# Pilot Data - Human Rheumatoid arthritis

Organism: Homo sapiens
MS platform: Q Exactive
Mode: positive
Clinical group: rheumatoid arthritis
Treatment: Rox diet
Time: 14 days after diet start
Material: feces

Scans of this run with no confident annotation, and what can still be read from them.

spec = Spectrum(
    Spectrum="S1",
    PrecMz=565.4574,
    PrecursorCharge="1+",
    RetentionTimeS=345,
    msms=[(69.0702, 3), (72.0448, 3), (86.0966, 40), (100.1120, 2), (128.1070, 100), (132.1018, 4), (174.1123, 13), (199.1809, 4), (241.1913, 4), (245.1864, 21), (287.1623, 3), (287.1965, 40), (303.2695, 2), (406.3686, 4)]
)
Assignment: Ranked ion formulas (unconfirmed): C33H61N2O5+ 0.86. Under C33H61N2O5+: peaks explained: 287.1965 C14H27N2O4+, 245.1864 C12H25N2O3+, 241.1913 C13H25N2O2+, 174.1123 C8H16NO3+, 128.1070 C7H14NO+, 86.0966 C5H12N+.

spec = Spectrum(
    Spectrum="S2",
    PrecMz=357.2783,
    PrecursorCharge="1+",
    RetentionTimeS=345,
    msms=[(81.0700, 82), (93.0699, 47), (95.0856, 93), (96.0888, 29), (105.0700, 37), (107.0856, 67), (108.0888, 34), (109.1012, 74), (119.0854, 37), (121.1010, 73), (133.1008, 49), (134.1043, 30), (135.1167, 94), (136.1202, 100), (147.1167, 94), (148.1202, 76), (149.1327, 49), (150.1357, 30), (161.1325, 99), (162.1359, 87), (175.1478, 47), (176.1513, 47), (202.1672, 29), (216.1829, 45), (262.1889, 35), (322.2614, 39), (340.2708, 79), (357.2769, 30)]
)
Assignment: Ion formula C24H37O2+; adduct and structure open. (p = 0.94).
Assigned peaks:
  81.0700 C6H9+
  93.0699 C7H9+
  95.0856 C7H11+
  105.0700 C8H9+
  107.0856 C8H11+
  109.1012 C8H13+
  119.0854 C9H11+
  121.1010 C9H13+
  133.1008 C10H13+
  135.1167 C10H15+
  147.1167 C11H15+
  149.1327 C11H17+
  161.1325 C12H17+
  175.1478 C13H19+
  357.2769 C24H37O2+ precursor

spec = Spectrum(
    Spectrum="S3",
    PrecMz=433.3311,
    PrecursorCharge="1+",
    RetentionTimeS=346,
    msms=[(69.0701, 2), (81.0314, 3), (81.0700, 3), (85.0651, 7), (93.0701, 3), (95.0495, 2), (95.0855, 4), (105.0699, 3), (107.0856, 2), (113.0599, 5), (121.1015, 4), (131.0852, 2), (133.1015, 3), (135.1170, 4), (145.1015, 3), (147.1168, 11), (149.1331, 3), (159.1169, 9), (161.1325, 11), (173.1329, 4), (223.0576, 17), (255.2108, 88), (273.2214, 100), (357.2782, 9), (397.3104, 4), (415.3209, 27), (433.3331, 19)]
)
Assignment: [M+H]+ of C27H44O4; a weak lead is Barbourgenin, CC1C2C(CC3C4CCC5CC(O)CCC5(C)C4CCC32C)OC12CCC(CO)CO2 or something close to it. (p = 0.51).
Assigned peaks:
  85.0651 C5H9O+
  95.0855 C7H11+
  113.0599 C6H9O2+
  135.1170 C10H15+
  147.1168 C11H15+
  159.1169 C12H15+
  161.1325 C12H17+
  173.1329 C13H17+
  255.2108 C19H27+
  273.2214 C19H29O+
  357.2782 C24H37O2+
  415.3209 C27H43O3+
  433.3331 C27H45O4+ precursor
Possible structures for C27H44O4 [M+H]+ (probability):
  Barbourgenin, CC1C2C(CC3C4CCC5CC(O)CCC5(C)C4CCC32C)OC12CCC(CO)CO2 (0.05)
  CC1C2C(CC3C4CCC5CC(O)CCC5(C)C4CCC32C)OC12CCC(C)(O)CO2 (0.05)
  CC1COC2(OC3CC4C5CCC6CC(O)CCC6(C)C5CCC4(C)C3C2C)C(O)C1 (0.04)
  CC1COC(C2(O)OC3CC4C5CCC6CC(O)CCC6(C)C5CCC4(C)C3C2C)C1 (0.03)
  other (0.83)

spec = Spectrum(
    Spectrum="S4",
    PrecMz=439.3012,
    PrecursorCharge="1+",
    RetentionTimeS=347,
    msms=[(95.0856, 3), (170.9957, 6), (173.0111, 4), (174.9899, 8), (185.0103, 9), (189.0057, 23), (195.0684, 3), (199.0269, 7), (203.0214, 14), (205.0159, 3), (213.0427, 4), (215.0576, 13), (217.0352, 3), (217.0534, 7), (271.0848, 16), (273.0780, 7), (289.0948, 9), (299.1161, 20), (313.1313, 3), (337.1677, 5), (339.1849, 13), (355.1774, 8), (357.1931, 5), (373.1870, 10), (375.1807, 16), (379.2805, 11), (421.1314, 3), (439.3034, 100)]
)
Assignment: Mass differences fit C2H4O2 to 379.2805. Fragments with one fitting formula: 95.0856 C7H11+.

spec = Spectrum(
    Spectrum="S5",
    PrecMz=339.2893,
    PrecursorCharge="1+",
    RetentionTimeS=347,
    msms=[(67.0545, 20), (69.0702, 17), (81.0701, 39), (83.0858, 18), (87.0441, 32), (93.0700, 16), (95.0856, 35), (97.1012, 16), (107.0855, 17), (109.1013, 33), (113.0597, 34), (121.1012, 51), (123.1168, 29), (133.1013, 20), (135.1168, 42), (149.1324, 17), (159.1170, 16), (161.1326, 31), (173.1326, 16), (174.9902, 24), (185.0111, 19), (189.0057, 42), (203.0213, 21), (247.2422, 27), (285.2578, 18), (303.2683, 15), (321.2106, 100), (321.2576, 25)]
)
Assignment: Best ion formula, uncertain: C21H39O3+. (p = 0.70).
Assigned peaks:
  67.0545 C5H7+
  69.0702 C5H9+
  81.0701 C6H9+
  83.0858 C6H11+
  87.0441 C4H7O2+
  93.0700 C7H9+
  95.0856 C7H11+
  97.1012 C7H13+
  107.0855 C8H11+
  109.1013 C8H13+
  113.0597 C6H9O2+
  121.1012 C9H13+
  123.1168 C9H15+
  133.1013 C10H13+
  135.1168 C10H15+
  149.1324 C11H17+
  159.1170 C12H15+
  161.1326 C12H17+
  173.1326 C13H17+
  247.2422 C18H31+
  285.2578 C21H33+
  303.2683 C21H35O+

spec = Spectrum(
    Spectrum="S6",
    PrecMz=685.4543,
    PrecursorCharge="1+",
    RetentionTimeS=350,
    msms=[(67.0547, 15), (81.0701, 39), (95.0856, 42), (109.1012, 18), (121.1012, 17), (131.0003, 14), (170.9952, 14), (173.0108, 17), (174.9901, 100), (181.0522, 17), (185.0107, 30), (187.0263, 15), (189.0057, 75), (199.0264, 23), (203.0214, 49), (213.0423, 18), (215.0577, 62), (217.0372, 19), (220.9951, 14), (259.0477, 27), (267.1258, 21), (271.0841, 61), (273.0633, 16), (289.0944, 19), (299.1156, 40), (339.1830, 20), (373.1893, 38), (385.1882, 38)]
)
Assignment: Ranked ion formulas (unconfirmed): C36H66N2O8P+ 0.17. Fragments with one fitting formula: 121.1012 C9H13+, 109.1012 C8H13+, 95.0856 C7H11+, 81.0701 C6H9+, 67.0547 C5H7+.

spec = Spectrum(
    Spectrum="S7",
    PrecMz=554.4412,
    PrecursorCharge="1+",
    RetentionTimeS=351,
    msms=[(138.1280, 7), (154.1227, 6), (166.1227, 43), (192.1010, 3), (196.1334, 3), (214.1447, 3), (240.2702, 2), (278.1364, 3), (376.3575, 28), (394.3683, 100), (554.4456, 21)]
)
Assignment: Ranked ion formulas (unconfirmed): C32H60NO6+ 0.85. Under C32H60NO6+: assigned ions: 394.3683 C25H48NO2+, 376.3575 C25H46NO+, 166.1227 C10H16NO+, 154.1227 C9H16NO+.

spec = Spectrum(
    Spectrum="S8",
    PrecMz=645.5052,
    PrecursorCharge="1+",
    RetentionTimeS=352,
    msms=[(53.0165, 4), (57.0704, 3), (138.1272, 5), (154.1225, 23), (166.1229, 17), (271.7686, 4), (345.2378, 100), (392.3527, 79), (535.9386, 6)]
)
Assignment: Ranked ion formulas (unconfirmed): C35H69N2O8+ 0.42. Fragments with one fitting formula: 166.1229 C10H16NO+, 154.1225 C9H16NO+, 138.1272 C9H16N+.

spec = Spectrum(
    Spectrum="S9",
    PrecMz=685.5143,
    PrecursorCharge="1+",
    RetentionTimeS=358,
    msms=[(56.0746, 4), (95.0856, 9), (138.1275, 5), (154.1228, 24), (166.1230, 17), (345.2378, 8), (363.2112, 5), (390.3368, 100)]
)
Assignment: Ranked ion formulas (unconfirmed): C41H69N2O6+ 0.62. Under C41H69N2O6+: fragments: 390.3368 C25H44NO2+, 363.2112 C28H27+, 345.2378 C17H33N2O5+, 166.1230 C10H16NO+, 154.1228 C9H16NO+, 138.1275 C9H16N+, 95.0856 C7H11+.

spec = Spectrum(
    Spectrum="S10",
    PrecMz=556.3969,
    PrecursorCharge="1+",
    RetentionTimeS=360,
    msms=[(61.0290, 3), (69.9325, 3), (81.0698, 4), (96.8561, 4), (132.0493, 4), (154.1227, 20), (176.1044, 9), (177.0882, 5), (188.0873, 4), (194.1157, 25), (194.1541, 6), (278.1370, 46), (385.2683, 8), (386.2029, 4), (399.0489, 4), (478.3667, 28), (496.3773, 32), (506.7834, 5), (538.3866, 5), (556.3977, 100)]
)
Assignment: Likely formula C32H55NO5 ([M+Na]+, ion C32H55NNaO5+). (p = 0.90).
Assigned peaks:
  61.0290 C2H5O2+
  81.0698 C6H9+
  154.1227 C9H16NO+
  176.1044 C9H15NNaO+
  177.0882 C9H14NaO2+
  194.1157 C9H17NNaO2+
  194.1541 C12H20NO+
  278.1370 C13H21NNaO4+
  496.3773 C30H51NNaO3+
  538.3866 C32H53NNaO4+
  556.3977 C32H55NNaO5+ precursor

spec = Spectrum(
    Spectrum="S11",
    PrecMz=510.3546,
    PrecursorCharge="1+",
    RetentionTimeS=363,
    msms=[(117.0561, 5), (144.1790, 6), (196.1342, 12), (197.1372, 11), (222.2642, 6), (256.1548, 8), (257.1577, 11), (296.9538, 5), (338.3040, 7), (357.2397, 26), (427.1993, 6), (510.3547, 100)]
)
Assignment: Best ion formula, uncertain: C25H53NO7P+.

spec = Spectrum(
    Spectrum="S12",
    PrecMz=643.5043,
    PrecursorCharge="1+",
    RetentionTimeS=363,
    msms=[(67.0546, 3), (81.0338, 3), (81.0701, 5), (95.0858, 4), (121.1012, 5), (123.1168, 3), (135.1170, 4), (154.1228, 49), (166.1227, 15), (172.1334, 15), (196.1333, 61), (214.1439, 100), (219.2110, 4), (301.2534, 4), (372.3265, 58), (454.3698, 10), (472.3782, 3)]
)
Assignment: Ranked ion formulas (unconfirmed): C39H67N2O5+ 0.75. Under C39H67N2O5+: fragment formulas: 372.3265 C25H42NO+, 219.2110 C16H27+, 214.1439 C11H20NO3+, 196.1333 C11H18NO2+, 172.1334 C9H18NO2+, 166.1227 C10H16NO+, 154.1228 C9H16NO+, 121.1012 C9H13+, 81.0701 C6H9+.

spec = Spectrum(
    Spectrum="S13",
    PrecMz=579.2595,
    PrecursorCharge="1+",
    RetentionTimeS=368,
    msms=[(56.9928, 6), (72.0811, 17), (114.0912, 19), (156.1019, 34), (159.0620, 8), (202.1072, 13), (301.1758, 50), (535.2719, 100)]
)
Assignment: Ranked ion formulas (unconfirmed): C21H43N2O16+ 0.54; C34H35N4O5+ 0.09. Under C21H43N2O16+: fragments: 535.2719 C20H43N2O14+, 301.1758 C14H25N2O5+, 202.1072 C9H16NO4+, 156.1019 C8H14NO2+, 114.0912 C6H12NO+, 72.0811 C4H10N+.

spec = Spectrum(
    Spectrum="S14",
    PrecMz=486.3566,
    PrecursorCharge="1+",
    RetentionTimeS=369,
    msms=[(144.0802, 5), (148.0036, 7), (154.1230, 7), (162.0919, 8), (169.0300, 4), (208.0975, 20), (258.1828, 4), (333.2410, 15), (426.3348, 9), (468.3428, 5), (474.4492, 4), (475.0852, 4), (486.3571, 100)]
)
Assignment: Mass differences fit C2H4O2 to 426.3348. Fragments with one fitting formula: 154.1230 C9H16NO+, 144.0802 C10H10N+.

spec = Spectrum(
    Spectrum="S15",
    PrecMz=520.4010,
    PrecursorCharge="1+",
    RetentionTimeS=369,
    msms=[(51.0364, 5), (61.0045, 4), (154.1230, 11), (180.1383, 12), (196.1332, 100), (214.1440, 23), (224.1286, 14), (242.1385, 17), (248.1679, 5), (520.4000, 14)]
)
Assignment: Ranked ion formulas (unconfirmed): C31H54NO5+ 0.30. Fragments with one fitting formula: 154.1230 C9H16NO+.
